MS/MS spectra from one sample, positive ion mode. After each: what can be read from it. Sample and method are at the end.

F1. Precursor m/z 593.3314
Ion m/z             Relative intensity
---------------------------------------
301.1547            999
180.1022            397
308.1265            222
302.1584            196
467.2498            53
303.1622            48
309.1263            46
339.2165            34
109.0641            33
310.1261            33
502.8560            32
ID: C33H45N4O6+; most likely C33H44N4O6 as [M+H]+. No structure assigned. (p = 0.87). RT 7.5 min.
Annotated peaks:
  301.1547 = C17H21N2O3+
  180.1022 = C10H14NO2+
Ranked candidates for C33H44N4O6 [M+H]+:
  Urobilinogen, CCC1=C(C)C(Cc2[nH]c(Cc3[nH]c(CC4NC(=O)C(C)=C4CC)c(C)c3CCC(=O)O)c(CCC(=O)O)c2C)NC1=O (30%)
  not listed (70%)

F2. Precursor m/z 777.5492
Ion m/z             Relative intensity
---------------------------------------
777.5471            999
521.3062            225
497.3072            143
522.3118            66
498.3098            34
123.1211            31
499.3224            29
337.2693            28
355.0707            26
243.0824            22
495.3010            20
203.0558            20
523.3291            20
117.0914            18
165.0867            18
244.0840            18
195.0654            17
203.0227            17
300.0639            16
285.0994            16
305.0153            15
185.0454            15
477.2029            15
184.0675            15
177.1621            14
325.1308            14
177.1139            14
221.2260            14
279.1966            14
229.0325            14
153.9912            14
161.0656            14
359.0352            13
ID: Tentative composition C40H77N2O12+. (p = 0.66). RT 16.6 min.
Annotated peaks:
  777.5471 = C40H77N2O12+ precursor
  521.3062 = C24H45N2O10+
  499.3224 = C22H47N2O10+
  497.3072 = C22H45N2O10+
  337.2693 = C16H37N2O5+
  305.0153 = C10H9O11+
  279.1966 = C17H27O3+
  243.0824 = C6H15N2O8+
  221.2260 = C16H29+
  203.0558 = C8H11O6+
  195.0654 = C10H11O4+
  185.0454 = C8H9O5+
  165.0867 = C5H13N2O4+
  117.0914 = C6H13O2+

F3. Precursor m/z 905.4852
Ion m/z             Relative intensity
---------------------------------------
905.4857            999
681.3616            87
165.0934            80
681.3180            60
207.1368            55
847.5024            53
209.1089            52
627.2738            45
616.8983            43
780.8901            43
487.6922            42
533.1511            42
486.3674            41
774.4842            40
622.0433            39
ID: Tentative composition C46H74NaO16+. This scan alone may not settle the call. RT 9.0 min.

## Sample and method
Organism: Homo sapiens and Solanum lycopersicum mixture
Acquired on: maXis
Serum percent: 0
Material: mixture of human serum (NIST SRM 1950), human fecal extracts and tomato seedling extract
Extract: 70/30 methanol/water, SPE Oasis HLB
Project: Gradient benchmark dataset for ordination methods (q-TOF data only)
